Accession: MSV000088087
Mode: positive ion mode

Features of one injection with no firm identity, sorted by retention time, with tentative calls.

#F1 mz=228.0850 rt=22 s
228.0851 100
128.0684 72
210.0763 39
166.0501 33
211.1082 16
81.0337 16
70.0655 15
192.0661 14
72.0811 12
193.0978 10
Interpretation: Best ion formula, uncertain: C8H15NNaO5+. Another ion of the same compound would help confirm this.

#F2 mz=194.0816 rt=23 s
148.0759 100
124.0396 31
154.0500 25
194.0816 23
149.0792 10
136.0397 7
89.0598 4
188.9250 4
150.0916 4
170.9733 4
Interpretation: Best ion formula, uncertain: C10H12NO3+.
Annotated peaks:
- 89.0598 C4H9O2+ loss of C6H3NO
- 124.0396 C6H6NO2+ loss of C4H6O
- 136.0397 C7H6NO2+ loss of C3H6O
- 148.0759 C9H10NO+ loss of CH2O2
- 150.0916 C9H12NO+ loss of CO2
- 154.0500 C7H8NO3+ loss of C3H4
- 194.0816 precursor

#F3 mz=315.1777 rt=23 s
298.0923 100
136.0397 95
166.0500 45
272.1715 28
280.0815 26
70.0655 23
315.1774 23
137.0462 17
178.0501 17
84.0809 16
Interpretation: Neutral losses: HNCO to 272.1715. By mass alone: 137.0462 C5H5N4O+, 84.0809 C5H10N+, 70.0655 C4H8N+.

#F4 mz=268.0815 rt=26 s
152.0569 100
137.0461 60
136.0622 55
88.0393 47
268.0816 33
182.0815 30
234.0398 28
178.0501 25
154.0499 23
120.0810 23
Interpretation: Best ion formula, uncertain: C12H14NO6+.
Annotated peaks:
- 88.0393 C3H6NO2+ loss of C9H8O4
- 120.0810 C8H10N+ loss of C4H4O6
- 154.0499 C7H8NO3+ loss of C5H6O3
- 178.0501 C9H8NO3+ loss of C3H6O3
- 182.0815 C9H12NO3+ loss of C3H2O3
- 234.0398 C11H8NO5+ loss of CH6O
- 268.0816 precursor

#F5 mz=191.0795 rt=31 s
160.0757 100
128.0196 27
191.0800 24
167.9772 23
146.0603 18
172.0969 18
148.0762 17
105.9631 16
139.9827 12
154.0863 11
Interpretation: Composition C8H12N2NaO2+; not identified further. Another ion of the same compound would help confirm this. Much of the strong signal is not assigned to this ion.

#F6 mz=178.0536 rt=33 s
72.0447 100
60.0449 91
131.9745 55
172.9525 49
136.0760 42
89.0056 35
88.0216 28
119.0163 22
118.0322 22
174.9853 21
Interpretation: Tentatively 3-(acetamidomethylsulfanyl)propanoic acid, CC(=O)NCSCCC(=O)O (C6H11NO3S, [M+H]+). Likely class: Carboxylic acids and derivatives.
Structure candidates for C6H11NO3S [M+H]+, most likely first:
- 3-(acetamidomethylsulfanyl)propanoic acid, CC(=O)NCSCCC(=O)O, p=0.62
- none of these, p=0.38
Annotated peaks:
- 60.0449 C2H6NO+ loss of C4H6O2S
- 72.0447 C3H6NO+ loss of C3H6O2S
- 88.0216 C3H6NS+ loss of C3H6O3
- 89.0056 C3H5OS+ loss of C3H7NO2
- 118.0322 C4H8NOS+ loss of C2H4O2
- 119.0163 C4H7O2S+ loss of C2H5NO

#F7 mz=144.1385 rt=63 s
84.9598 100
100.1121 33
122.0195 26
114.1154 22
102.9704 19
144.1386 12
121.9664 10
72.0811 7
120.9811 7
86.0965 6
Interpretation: Composition C8H18NO+; not identified further. Much of the strong signal is not assigned to this ion.

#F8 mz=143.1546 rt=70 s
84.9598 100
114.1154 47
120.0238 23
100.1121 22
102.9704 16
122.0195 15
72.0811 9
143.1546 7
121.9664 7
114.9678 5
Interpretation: Likely formula C8H18N2 ([M+H]+, ion C8H19N2+). Much of the strong signal is not assigned to this ion.

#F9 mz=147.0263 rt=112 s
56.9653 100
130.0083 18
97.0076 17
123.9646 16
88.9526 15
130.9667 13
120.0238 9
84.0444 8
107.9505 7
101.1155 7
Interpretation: No confident match or formula.

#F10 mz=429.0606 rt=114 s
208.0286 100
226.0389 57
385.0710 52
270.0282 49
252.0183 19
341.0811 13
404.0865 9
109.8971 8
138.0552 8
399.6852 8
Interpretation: Neutral losses: CO2 to 385.0710. By mass alone: 138.0552 C7H8NO2+.

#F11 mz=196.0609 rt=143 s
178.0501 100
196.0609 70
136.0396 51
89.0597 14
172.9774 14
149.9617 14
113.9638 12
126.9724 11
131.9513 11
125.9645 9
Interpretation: Tentatively N-Acetyl Mesalazine, CC(=O)Nc1ccc(O)c(C(=O)O)c1 (C9H9NO4, [M+H]+).
Structure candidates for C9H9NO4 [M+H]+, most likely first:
- N-Acetyl Mesalazine, CC(=O)Nc1ccc(O)c(C(=O)O)c1, p=0.52
- none of these, p=0.48
Annotated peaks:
- 136.0396 C7H6NO2+ loss of C2H4O2
- 178.0501 C9H8NO3+ loss of H2O
- 196.0609 precursor

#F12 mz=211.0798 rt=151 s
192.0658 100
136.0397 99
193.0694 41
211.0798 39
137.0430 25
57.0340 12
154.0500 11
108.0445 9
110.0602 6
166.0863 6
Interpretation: Likely 2-hydroxy-5-(propanoylamino)benzoic acid, CCC(=O)Nc1ccc(O)c(C(=O)O)c1 (C10H11NO4, [M+H]+). Likely class: Benzene and substituted derivatives. The selected precursor is its M+1 isotope peak.

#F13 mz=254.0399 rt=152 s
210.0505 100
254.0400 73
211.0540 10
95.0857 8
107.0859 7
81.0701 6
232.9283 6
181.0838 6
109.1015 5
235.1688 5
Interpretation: Neutral losses: CO2 to 210.0505.

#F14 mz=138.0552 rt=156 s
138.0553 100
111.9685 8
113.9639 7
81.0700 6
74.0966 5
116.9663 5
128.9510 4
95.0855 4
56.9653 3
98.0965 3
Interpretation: Best ion formula, uncertain: C7H8NO2+. This spectrum alone may not be enough to confirm it.

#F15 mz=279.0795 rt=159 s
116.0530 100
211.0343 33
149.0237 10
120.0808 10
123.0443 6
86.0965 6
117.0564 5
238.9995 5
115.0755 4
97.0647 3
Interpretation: By mass alone: 123.0443 C7H7O2+, 120.0808 C8H10N+.

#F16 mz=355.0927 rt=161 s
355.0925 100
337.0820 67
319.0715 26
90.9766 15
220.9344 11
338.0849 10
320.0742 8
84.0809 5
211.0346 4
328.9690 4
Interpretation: Ranked ion formulas (unconfirmed): C18H15N2O6+, score 0.86. If right, neutral C18H14N2O6, [M+H]+. If C18H15N2O6+: fragments: 337.0820 C18H13N2O5+, 319.0715 C18H11N2O4+, 211.0346 C8H7N2O5+. Neutral losses: H2O to 337.0820, 2 H2O to 319.0715.

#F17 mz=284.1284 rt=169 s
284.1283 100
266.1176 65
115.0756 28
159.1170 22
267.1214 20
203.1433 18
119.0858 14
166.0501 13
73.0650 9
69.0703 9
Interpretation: Best ion formula, uncertain: C17H18NO3+. This scan alone may not settle the call.
Structure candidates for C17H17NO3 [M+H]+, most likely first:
- Coumarin 334, CC(=O)c1cc2cc3c4c(c2oc1=O)CCCN4CCC3, p=0.10
- none of these, p=0.90
Annotated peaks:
- 69.0703 C5H9+
- 73.0650 C4H9O+
- 115.0756 C6H11O2+ loss of C11H7NO
- 119.0858 C9H11+ loss of C8H7NO3
- 159.1170 C12H15+ loss of C5H3NO3
- 166.0501 C8H8NO3+ loss of C9H10
- 266.1176 C17H16NO2+ loss of H2O
- 284.1283 precursor

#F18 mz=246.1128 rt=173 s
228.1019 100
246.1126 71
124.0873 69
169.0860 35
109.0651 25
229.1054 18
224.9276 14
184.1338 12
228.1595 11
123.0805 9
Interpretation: Best ion formula, uncertain: C14H16NO3+.
Annotated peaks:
- 109.0651 C7H9O+ loss of C7H7NO2
- 123.0805 C8H11O+ loss of C6H5NO2
- 169.0860 C9H13O3+ loss of C5H3N
- 228.1019 C14H14NO2+ loss of H2O
- 246.1126 precursor

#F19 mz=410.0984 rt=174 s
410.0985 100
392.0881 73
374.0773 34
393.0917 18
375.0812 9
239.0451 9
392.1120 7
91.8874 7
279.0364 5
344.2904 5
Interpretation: Neutral losses: H2O to 392.0881, 2 H2O to 374.0773.

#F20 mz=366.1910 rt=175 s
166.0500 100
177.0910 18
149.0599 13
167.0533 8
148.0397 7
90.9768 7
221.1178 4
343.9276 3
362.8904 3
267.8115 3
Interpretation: Best ion formula, uncertain: C19H28NO6+.
Annotated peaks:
- 148.0397 C8H6NO2+
- 149.0599 C9H9O2+
- 166.0500 C8H8NO3+
- 177.0910 C11H13O2+ loss of C8H15NO4

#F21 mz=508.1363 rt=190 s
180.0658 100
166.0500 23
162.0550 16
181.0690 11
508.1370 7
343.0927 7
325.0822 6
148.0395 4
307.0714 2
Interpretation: Ranked ion formulas (unconfirmed): C26H26N3O4S2+, score 0.45; C20H27N3NaO9S+, score 0.16.

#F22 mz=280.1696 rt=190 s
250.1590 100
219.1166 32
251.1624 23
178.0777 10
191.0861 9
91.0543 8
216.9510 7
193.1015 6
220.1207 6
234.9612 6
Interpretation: Ranked ion formulas (unconfirmed): C19H22NO+, score 0.93. If right, neutral C19H21NO, [M+H]+. If C19H22NO+: peaks explained: 250.1590 C18H20N+, 219.1166 C17H15+, 193.1015 C15H13+, 191.0861 C15H11+, 91.0543 C7H7+. Neutral losses: CH2O to 250.1590.

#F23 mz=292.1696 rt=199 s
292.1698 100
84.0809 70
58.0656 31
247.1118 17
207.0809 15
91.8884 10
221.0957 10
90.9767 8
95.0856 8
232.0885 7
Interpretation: Likely formula C20H21NO ([M+H]+, ion C20H22NO+).
Structure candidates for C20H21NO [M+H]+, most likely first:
- CN(C)CCC=C1c2ccccc2C=Cc2c(O)cccc21, p=0.16
- CN(C)CCC=C1c2ccccc2C=Cc2ccc(O)cc21, p=0.05
- CN(C)CCC=C1c2ccccc2C=Cc2cc(O)ccc21, p=0.03
- none of these, p=0.76
Annotated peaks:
- 58.0656 C3H8N+
- 84.0809 C5H10N+
- 95.0856 C7H11+ loss of C13H11NO
- 207.0809 C15H11O+ loss of C5H11N
- 221.0957 C16H13O+ loss of C4H9N
- 247.1118 C18H15O+ loss of C2H7N
- 292.1698 precursor

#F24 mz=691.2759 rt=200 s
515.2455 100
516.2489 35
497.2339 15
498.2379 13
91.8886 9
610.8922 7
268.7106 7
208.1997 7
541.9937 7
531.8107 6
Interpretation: [M+H]+ of C39H38N4O8; a weak lead is Telmisartan O-acyl-glucuronide, CCCc1nc2c(C)cc(-c3nc4ccccc4n3C)cc2n1Cc1ccc(-c2ccccc2C(=O)OC2OC(C(=O)O)C(O)C(O)C2O)cc1 or something close to it.
Structure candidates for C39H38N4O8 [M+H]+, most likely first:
- Telmisartan O-acyl-glucuronide, CCCc1nc2c(C)cc(-c3nc4ccccc4n3C)cc2n1Cc1ccc(-c2ccccc2C(=O)OC2OC(C(=O)O)C(O)C(O)C2O)cc1, p=0.67
- CCCc1nc2cc(-c3nc4ccccc4n3C)cc(C)c2n1Cc1ccc(-c2ccccc2C(=O)OC2OC(C(=O)O)C(O)C(O)C2O)cc1 (in silico), p=0.04
- none of these, p=0.29
Annotated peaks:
- 498.2379 C30H32N3O4+ loss of C9H7NO4
- 515.2455 C33H31N4O2+ loss of C6H8O6

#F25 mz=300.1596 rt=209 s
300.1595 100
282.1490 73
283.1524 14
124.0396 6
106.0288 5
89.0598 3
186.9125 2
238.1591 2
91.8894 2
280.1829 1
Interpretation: Best ion formula, uncertain: C18H22NO3+.
Structure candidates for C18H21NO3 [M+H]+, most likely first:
- Erythravine, COc1cc2c(cc1OC)C13CC(O)C=CC1=CCN3CC2, p=0.12
- none of these, p=0.88
Annotated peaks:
- 106.0288 C6H4NO+ loss of C12H18O2
- 124.0396 C6H6NO2+ loss of C12H16O
- 282.1490 C18H20NO2+ loss of H2O
- 300.1595 precursor

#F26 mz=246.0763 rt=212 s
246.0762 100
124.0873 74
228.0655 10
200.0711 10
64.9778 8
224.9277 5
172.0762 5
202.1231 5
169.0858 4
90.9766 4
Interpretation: Neutral losses: H2O to 228.0655, CH2O2 to 200.0711. By mass alone: 124.0873 C6H10N3+.

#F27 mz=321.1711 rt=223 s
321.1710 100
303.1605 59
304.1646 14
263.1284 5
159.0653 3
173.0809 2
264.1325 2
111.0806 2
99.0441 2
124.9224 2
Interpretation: Neutral losses: H2O to 303.1605. By mass alone: 159.0653 C7H11O4+.

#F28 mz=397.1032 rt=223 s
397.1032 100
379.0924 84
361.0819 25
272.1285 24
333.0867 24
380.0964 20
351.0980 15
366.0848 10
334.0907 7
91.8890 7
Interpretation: Ranked ion formulas (unconfirmed): C20H17N2O7+, score 0.93. If right, neutral C20H16N2O7, [M+H]+. If C20H17N2O7+: peaks explained: 379.0924 C20H15N2O6+, 361.0819 C20H13N2O5+, 351.0980 C19H15N2O5+, 333.0867 C19H13N2O4+. Neutral losses: H2O to 379.0924, 2 H2O to 361.0819, CH2O2 to 351.0980, CH2O2 + H2O to 333.0867.

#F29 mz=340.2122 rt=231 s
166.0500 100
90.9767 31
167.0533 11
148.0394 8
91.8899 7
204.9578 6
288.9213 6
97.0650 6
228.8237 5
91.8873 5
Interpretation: Best ion formula, uncertain: C18H30NO5+.
Annotated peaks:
- 97.0650 C6H9O+
- 148.0394 C8H6NO2+ loss of C10H24O3
- 166.0500 C8H8NO3+ loss of C10H22O2

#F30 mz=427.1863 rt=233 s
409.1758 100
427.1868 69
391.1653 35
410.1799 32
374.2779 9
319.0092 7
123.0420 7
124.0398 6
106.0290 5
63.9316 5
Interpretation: Likely formula C23H26N2O6 ([M+H]+, ion C23H27N2O6+).
Annotated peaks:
- 106.0290 C6H4NO+
- 124.0398 C6H6NO2+
- 391.1653 C23H23N2O4+ loss of 2 H2O
- 409.1758 C23H25N2O5+ loss of H2O
- 427.1868 precursor

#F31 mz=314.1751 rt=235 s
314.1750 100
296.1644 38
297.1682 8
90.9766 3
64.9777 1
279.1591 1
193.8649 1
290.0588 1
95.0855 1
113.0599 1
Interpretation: Best ion formula, uncertain: C19H24NO3+.
Annotated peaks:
- 296.1644 C19H22NO2+ loss of H2O
- 314.1750 precursor

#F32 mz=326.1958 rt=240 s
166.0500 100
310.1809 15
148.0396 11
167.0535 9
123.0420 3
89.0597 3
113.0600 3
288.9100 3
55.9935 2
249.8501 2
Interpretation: Ranked ion formulas (unconfirmed): C17H28NO5+, score 0.35.

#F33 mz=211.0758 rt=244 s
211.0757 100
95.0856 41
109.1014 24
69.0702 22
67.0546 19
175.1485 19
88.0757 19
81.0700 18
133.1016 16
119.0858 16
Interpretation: By mass alone: 133.1016 C10H13+, 88.0757 C4H10NO+, 69.0702 C5H9+.

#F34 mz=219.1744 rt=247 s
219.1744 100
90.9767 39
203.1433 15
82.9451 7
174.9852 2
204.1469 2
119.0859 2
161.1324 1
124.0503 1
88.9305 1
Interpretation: Composition C15H23O+; not identified further. This scan alone may not settle the call.
